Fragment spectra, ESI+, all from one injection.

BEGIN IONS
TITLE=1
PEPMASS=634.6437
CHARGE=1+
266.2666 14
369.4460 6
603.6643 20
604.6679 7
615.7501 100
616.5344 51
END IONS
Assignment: Reads as inorganic or metal-containing ion. It comes off at 25.1 min.

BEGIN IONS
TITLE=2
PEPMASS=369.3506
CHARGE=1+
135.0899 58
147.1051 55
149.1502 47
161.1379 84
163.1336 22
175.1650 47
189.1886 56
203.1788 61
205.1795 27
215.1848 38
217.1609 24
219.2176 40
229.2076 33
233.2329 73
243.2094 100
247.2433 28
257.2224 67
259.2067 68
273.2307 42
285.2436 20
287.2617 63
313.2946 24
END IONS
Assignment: Ion formula probably C27H45+. Much of the strong signal is not assigned to this ion. It comes off at 25.3 min.

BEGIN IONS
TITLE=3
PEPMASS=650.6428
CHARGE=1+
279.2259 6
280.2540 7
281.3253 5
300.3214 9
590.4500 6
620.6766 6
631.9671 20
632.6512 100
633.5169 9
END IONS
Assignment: Ion formula probably C42H84NO3+. A better scan would help confirm this. Much of the strong signal is not assigned to this ion. It comes off at 25.3 min.

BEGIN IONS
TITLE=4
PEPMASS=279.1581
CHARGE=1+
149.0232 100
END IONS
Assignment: Ion C16H23O4+, likely [M+H]+ of C16H22O4; structure open. Likely class: Benzene and substituted derivatives. A better scan would help confirm this. It comes off at 25.3 min.
Fragment ions: 149.0232 C8H5O3+
Candidates for C16H22O4 [M+H]+, with the chance of each: 25% Dibutyl phthalate, CCCCOC(=O)c1ccccc1C(=O)OCCCC; 7% Diisobutyl phthalate, CC(C)COC(=O)c1ccccc1C(=O)OCC(C)C; 5% Octyl hydrogen phthalate, CCCCCCCCOC(=O)c1ccccc1C(=O)O; 63% other

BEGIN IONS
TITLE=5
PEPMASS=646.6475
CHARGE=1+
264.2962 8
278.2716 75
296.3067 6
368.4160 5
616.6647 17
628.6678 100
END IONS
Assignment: Ion formula C43H84NO2+; adduct and structure open. A better scan would help confirm this. Much of the strong signal is not assigned to this ion. It comes off at 25.4 min.

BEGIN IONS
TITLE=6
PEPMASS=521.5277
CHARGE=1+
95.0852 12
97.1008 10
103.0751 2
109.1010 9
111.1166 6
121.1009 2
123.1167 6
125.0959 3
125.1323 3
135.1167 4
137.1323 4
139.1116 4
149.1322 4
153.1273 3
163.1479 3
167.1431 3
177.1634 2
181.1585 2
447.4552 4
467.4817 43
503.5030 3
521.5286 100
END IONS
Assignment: Tentative formulas, best first: C35H69O2+, score 0.87. Under C35H69O2+: main product ions: 467.4817 C31H63O2+, 447.4552 C31H59O+, 181.1585 C12H21O+, 177.1634 C13H21+, 167.1431 C11H19O+, 163.1479 C12H19+, 153.1273 C10H17O+, 149.1322 C11H17+, 139.1116 C9H15O+, 137.1323 C10H17+, 135.1167 C10H15+, 125.1323 C9H17+, 125.0959 C8H13O+, 123.1167 C9H15+, 121.1009 C9H13+, 111.1166 C8H15+, 109.1010 C8H13+, 103.0751 C5H11O2+, 97.1008 C7H13+, 95.0852 C7H11+. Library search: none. It comes off at 25.5 min.

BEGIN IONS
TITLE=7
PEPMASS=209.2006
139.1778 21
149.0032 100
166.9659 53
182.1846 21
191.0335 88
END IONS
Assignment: Ion formula C13H25N2+; adduct and structure open. A better scan would help confirm this. Much of the strong signal is not assigned to this ion. It comes off at 25.5 min.

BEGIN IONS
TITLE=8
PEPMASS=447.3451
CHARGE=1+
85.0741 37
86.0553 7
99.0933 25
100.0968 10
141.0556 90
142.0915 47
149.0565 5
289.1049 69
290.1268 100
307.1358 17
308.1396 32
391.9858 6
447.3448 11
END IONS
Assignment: Ion formula probably C28H47O4+. A better scan would help confirm this. Much of the strong signal is not assigned to this ion. It comes off at 25.6 min.

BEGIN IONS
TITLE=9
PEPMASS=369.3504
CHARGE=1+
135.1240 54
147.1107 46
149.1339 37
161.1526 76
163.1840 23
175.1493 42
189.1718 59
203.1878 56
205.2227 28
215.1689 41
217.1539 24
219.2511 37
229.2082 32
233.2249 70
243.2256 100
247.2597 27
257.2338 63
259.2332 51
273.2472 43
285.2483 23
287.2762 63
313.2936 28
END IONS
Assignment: Ion formula probably C27H45+. A better scan would help confirm this. Much of the strong signal is not assigned to this ion. It comes off at 25.7 min.

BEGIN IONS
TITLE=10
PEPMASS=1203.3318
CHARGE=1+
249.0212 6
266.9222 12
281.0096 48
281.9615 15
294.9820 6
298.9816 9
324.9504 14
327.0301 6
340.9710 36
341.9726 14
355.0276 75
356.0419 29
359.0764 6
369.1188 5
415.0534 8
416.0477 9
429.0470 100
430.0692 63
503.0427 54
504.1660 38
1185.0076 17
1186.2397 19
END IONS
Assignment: Reads as siloxane background ion. A better scan would help confirm this. It comes off at 25.7 min.

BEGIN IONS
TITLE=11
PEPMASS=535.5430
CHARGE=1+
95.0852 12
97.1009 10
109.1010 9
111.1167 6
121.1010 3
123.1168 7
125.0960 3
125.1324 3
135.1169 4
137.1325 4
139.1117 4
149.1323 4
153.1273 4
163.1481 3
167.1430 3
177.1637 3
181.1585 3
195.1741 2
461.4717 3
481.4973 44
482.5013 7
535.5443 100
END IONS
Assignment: Ion formula probably C36H71O2+. A better scan would help confirm this. It comes off at 25.9 min.
Fragment ions: 95.0852 C7H11+; 97.1009 C7H13+; 109.1010 C8H13+; 111.1167 C8H15+; 121.1010 C9H13+; 123.1168 C9H15+; 125.0960 C8H13O+; 125.1324 C9H17+; 135.1169 C10H15+; 137.1325 C10H17+; 139.1117 C9H15O+; 149.1323 C11H17+; 153.1273 C10H17O+; 163.1481 C12H19+; 167.1430 C11H19O+; 177.1637 C13H21+; 181.1585 C12H21O+; 195.1741 C13H23O+; 461.4717 C32H61O+ (loss of C4H10O); 481.4973 C32H65O2+ (loss of C4H6); 535.5443 C36H71O2+ precursor
Candidates for C36H70O2 [M+H]+, with the chance of each: 4% octadecyl octadec-10-enoate, CCCCCCCC=CCCCCCCCCC(=O)OCCCCCCCCCCCCCCCCCC; 3% tetradecyl (Z)-docos-13-enoate, CCCCCCCCC=CCCCCCCCCCCCC(=O)OCCCCCCCCCCCCCC; 3% [(Z)-docos-13-enyl] tetradecanoate, CCCCCCCCC=CCCCCCCCCCCCCOC(=O)CCCCCCCCCCCCC; 90% other

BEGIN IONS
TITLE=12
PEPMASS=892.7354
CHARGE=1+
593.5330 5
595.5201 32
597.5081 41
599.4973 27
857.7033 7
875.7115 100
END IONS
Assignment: Ion C57H98NO6+, likely [M+NH4]+ of C57H94O6; structure open. It comes off at 25.9 min.
Fragment ions: 597.5081 C36H69O6+; 857.7033 C57H93O5+ (loss of H2O + NH3); 875.7115 C57H95O6+ (loss of NH3)

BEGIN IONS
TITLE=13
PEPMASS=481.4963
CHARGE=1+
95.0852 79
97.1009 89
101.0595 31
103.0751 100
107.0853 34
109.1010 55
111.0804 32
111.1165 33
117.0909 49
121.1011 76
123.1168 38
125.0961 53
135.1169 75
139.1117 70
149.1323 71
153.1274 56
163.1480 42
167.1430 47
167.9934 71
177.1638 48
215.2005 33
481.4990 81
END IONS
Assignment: [M+H]+ of C32H64O2; a weak lead is Methyl hentriacontanoate, CCCCCCCCCCCCCCCCCCCCCCCCCCCCCCC(=O)OC or something close to it. Likely class: Fatty Acyls. It comes off at 25.9 min.
Fragment ions: 95.0852 C7H11+; 97.1009 C7H13+; 101.0595 C5H9O2+; 103.0751 C5H11O2+; 107.0853 C8H11+; 109.1010 C8H13+; 111.0804 C7H11O+; 111.1165 C8H15+; 117.0909 C6H13O2+; 121.1011 C9H13+; 123.1168 C9H15+; 125.0961 C8H13O+; 135.1169 C10H15+; 139.1117 C9H15O+; 149.1323 C11H17+; 153.1274 C10H17O+; 163.1480 C12H19+; 167.1430 C11H19O+; 177.1638 C13H21+; 215.2005 C13H27O2+; 481.4990 C32H65O2+ precursor
Candidates for C32H64O2 [M+H]+, with the chance of each: 21% Methyl hentriacontanoate, CCCCCCCCCCCCCCCCCCCCCCCCCCCCCCC(=O)OC; 5% ethyl triacontanoate, CCCCCCCCCCCCCCCCCCCCCCCCCCCCCC(=O)OCC; 4% hexyl hexacosanoate, CCCCCCCCCCCCCCCCCCCCCCCCCC(=O)OCCCCCC; 70% other

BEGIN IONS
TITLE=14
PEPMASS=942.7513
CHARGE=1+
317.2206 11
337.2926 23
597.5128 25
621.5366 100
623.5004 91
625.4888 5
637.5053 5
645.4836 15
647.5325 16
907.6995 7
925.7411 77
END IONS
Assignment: Ion formula probably C61H100NO6+. Likely class: Glycerolipids. A better scan would help confirm this. It comes off at 26.0 min.
Fragment ions: 597.5128 C39H67NO3+•; 621.5366 C46H69+; 623.5004 C41H67O4+

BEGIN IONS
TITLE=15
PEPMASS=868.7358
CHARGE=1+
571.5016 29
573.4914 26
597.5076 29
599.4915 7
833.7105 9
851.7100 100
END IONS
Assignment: Ion formula probably C55H98NO6+. It comes off at 26.2 min.
Fragment ions: 597.5076 C36H69O6+; 851.7100 C55H95O6+ (loss of NH3)

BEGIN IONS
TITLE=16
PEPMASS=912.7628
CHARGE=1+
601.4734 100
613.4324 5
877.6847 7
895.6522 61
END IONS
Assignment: Ion formula probably C57H102NO7+. A better scan would help confirm this. It comes off at 26.2 min.

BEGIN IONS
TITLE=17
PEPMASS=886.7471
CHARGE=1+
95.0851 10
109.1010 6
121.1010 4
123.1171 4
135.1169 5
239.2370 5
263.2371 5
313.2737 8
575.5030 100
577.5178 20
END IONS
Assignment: Ion C55H100NO7+, likely [M+NH4]+ of C55H96O7; structure open. Likely class: Glycerolipids. It comes off at 26.2 min.
Fragment ions: 95.0851 C7H11+; 109.1010 C8H13+; 121.1010 C9H13+; 123.1171 C9H15+; 135.1169 C10H15+; 239.2370 C16H31O+; 263.2371 C18H31O+; 313.2737 C19H37O3+; 575.5030 C37H67O4+; 577.5178 C37H69O4+

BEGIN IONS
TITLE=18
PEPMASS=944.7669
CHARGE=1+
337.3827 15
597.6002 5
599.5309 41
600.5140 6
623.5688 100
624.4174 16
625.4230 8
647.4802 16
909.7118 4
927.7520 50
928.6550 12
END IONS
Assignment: Ion formula probably C61H102NO6+. It comes off at 26.3 min.

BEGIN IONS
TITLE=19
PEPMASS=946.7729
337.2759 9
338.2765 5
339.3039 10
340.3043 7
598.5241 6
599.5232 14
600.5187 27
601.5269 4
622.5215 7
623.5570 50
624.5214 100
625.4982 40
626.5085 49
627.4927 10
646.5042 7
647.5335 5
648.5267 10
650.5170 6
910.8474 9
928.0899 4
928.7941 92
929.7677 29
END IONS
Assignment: Ion formula probably C61H102NO6+. What was isolated is the M+2 isotope of that ion. It comes off at 26.4 min.

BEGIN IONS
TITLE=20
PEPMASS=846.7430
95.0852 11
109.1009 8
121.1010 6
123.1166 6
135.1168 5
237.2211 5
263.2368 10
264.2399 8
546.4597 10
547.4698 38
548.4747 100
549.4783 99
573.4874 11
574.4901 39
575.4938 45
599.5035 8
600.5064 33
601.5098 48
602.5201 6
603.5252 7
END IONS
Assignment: Ion formula probably C53H98NO6+. What was isolated is the M+2 isotope of that ion. It comes off at 26.6 min.

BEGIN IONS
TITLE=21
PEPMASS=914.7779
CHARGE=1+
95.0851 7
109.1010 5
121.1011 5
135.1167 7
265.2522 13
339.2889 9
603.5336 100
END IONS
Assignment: Ion formula probably C57H104NO7+. It comes off at 26.7 min.
Fragment ions: 95.0851 C7H11+; 109.1010 C8H13+; 121.1011 C9H13+; 135.1167 C10H15+; 265.2522 C18H33O+; 339.2889 C21H39O3+; 603.5336 C39H71O4+

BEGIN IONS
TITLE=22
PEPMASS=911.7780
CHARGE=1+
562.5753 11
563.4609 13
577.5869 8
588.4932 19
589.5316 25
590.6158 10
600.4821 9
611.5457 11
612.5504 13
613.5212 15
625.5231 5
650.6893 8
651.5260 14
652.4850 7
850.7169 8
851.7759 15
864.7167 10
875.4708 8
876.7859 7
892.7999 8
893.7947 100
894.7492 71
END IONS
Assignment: Ion formula probably C57H103N2O6+. Another ion of the same compound would help confirm this. It comes off at 26.7 min.

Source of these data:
Sample origin: Homo sapiens
This injection: extract: modified Folch chloroform/methanol; material: plasma; method: LC-MS positive mode, Orbitrap Velos, CSH column
Title: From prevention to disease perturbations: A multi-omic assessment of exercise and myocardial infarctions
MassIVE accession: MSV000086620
